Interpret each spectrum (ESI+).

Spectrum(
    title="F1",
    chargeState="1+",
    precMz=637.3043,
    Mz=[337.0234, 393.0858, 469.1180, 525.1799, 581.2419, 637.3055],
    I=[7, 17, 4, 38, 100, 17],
    ann=["C11H15O8P2+", "C15H23O8P2+", "C21H27O8P2+ (loss of C12H24)", "C25H35O8P2+ (loss of C8H16)", "C29H43O8P2+ (loss of C4H8)", "C33H51O8P2+ (precursor)"]
)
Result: Tentatively CC(C)(C)c1ccc(OP2(=O)OCC3(CO2)COP(=O)(Oc2ccc(C(C)(C)C)cc2C(C)(C)C)OC3)c(C(C)(C)C)c1 (C33H50O8P2, [M+H]+). This scan alone may not settle the call. Confidence 0.60. It comes off at 509 s.
Chance of each structure for C33H50O8P2 [M+H]+: CC(C)(C)c1ccc(OP2(=O)OCC3(CO2)COP(=O)(Oc2ccc(C(C)(C)C)cc2C(C)(C)C)OC3)c(C(C)(C)C)c1 60% | other 40%

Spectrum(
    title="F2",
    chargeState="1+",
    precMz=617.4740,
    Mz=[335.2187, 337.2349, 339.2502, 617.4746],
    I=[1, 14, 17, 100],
    ann=["C18H32NaO4+", "C18H34NaO4+", "C18H36NaO4+", "C36H66NaO6+ (precursor)"]
)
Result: Ion formula probably C36H66NaO6+. Confidence 0.68. It comes off at 514 s.

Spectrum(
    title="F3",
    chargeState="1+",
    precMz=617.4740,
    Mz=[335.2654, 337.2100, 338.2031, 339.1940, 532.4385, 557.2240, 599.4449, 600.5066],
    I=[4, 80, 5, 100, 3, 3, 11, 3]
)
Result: Ion formula probably C36H66NaO6+. This scan alone may not settle the call. It comes off at 515 s.

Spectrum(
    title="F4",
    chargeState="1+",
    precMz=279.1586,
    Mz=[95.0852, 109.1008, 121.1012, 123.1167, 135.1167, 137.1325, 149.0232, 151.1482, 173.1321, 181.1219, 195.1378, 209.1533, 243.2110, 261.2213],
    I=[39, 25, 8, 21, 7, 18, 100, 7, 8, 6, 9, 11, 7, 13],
    ann=["C7H11+ (loss of C9H12O4)", "C8H13+ (loss of C8H10O4)", "C9H13+ (loss of C7H10O4)", "C9H15+ (loss of C7H8O4)", "C10H15+ (loss of C6H8O4)", "C10H17+ (loss of C6H6O4)", "C8H5O3+ (loss of C8H18O)", "C11H19+ (loss of C5H4O4)", "C13H17+ (loss of C3H6O4)", "C11H17O2+ (loss of C5H6O2)", "C12H19O2+ (loss of C4H4O2)", "C13H21O2+ (loss of C3H2O2)", "", ""]
)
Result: C16H23O4+; most likely C16H22O4 as [M+H]+. No structure assigned. This scan alone may not settle the call. Confidence 0.79. It comes off at 518 s.
Chance of each structure for C16H22O4 [M+H]+: Dibutyl phthalate, CCCCOC(=O)c1ccccc1C(=O)OCCCC 14% | bis(prop-1-ynyl) decanedioate, CC#COC(=O)CCCCCCCCC(=O)OC#CC 5% | Octyl hydrogen phthalate, CCCCCCCCOC(=O)c1ccccc1C(=O)O 4% | other 77%

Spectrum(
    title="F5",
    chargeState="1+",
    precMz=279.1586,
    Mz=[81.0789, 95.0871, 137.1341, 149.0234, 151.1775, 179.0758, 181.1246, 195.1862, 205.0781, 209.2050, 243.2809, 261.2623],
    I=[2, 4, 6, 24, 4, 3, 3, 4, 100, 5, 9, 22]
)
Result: Ion formula C16H23O4+; adduct and structure open. This scan alone may not settle the call. Much of the strong signal is not assigned to this ion. It comes off at 518 s.

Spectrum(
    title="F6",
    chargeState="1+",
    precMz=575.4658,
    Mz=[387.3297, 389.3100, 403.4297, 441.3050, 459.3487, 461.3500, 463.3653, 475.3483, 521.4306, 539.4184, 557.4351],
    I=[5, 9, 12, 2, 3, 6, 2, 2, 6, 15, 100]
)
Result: Ion formula C36H63O5+; adduct and structure open. This scan alone may not settle the call. Much of the strong signal is not assigned to this ion. It comes off at 523 s.

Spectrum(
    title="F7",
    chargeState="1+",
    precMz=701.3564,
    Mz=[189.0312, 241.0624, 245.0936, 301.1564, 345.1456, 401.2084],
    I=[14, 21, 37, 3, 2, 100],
    ann=["C7H10O4P+", "C11H14O4P+", "C11H18O4P+", "", "", "C20H34O6P+"]
)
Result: Ion formula probably C35H59O10P2+. Confidence 0.75. It comes off at 525 s.

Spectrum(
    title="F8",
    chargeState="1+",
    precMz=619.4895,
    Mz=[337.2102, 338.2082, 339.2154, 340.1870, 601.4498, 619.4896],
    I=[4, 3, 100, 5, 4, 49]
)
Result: Ion formula probably C36H68NaO6+. This scan alone may not settle the call. Confidence 0.82. It comes off at 527 s.

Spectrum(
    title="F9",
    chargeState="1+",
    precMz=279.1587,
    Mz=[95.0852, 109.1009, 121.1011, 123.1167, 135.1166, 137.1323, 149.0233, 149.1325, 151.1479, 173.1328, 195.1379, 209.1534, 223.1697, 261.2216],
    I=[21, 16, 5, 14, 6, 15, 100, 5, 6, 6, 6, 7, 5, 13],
    ann=["C7H11+ (loss of C9H12O4)", "C8H13+ (loss of C8H10O4)", "C9H13+ (loss of C7H10O4)", "C9H15+ (loss of C7H8O4)", "C10H15+ (loss of C6H8O4)", "C10H17+ (loss of C6H6O4)", "C8H5O3+ (loss of C8H18O)", "C11H17+ (loss of C5H6O4)", "C11H19+ (loss of C5H4O4)", "C13H17+ (loss of C3H6O4)", "C12H19O2+ (loss of C4H4O2)", "C13H21O2+ (loss of C3H2O2)", "C14H23O2+ (loss of C2O2)", ""]
)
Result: C16H23O4+; most likely C16H22O4 as [M+H]+. No structure assigned. Class: Benzene and substituted derivatives. Confidence 0.99. It comes off at 530 s.
Chance of each structure for C16H22O4 [M+H]+: Dibutyl phthalate, CCCCOC(=O)c1ccccc1C(=O)OCCCC 30% | Diisobutyl phthalate, CC(C)COC(=O)c1ccccc1C(=O)OCC(C)C 10% | MEHP, CCCCC(CC)COC(=O)c1ccccc1C(=O)O 4% | other 56%

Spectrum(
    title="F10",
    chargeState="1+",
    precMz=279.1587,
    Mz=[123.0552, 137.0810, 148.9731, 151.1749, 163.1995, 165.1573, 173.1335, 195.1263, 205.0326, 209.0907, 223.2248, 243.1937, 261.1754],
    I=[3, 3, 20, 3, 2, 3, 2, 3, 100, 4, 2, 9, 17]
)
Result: Ion formula C16H23O4+; adduct and structure open. This scan alone may not settle the call. Much of the strong signal is not assigned to this ion. It comes off at 530 s.

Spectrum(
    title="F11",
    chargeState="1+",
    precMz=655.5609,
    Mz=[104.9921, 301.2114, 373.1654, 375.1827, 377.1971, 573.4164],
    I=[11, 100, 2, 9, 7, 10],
    ann=["", "C15H29N2O4+", "", "", "", ""]
)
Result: Ion formula probably C38H75N2O6+. This scan alone may not settle the call. Confidence 0.74. It comes off at 530 s.

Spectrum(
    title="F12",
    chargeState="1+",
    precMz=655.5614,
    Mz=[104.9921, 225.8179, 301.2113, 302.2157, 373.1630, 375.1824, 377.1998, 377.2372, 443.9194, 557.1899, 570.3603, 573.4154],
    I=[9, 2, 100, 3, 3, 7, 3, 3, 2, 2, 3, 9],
    ann=["", "", "C15H29N2O4+", "", "", "", "", "", "", "", "", ""]
)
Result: Ion formula probably C38H75N2O6+. This scan alone may not settle the call. Confidence 0.73. It comes off at 539 s.

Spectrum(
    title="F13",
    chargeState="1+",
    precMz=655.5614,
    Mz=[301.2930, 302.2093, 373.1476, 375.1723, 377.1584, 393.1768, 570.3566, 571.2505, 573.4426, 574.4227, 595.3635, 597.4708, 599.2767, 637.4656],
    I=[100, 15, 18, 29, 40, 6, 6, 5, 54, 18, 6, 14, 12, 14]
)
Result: Ion formula probably C38H75N2O6+. This scan alone may not settle the call. It comes off at 540 s.

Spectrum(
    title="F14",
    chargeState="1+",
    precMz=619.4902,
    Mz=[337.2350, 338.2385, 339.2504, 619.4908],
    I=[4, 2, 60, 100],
    ann=["C18H34NaO4+", "", "C18H36NaO4+", "C36H68NaO6+ (precursor)"]
)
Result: Ion formula probably C36H68NaO6+. This scan alone may not settle the call. Confidence 0.81. It comes off at 540 s.

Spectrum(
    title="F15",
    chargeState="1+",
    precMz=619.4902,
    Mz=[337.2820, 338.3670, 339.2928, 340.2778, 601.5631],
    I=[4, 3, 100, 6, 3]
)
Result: Ion formula probably C36H68NaO6+. This scan alone may not settle the call. Much of the strong signal is not assigned to this ion. It comes off at 541 s.

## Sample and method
Sample origin: Homo sapiens
MS platform: LTQ Velos ETD
Method: LC-MS/MS lipidomics, positive mode
Material: blood plasma
Clinical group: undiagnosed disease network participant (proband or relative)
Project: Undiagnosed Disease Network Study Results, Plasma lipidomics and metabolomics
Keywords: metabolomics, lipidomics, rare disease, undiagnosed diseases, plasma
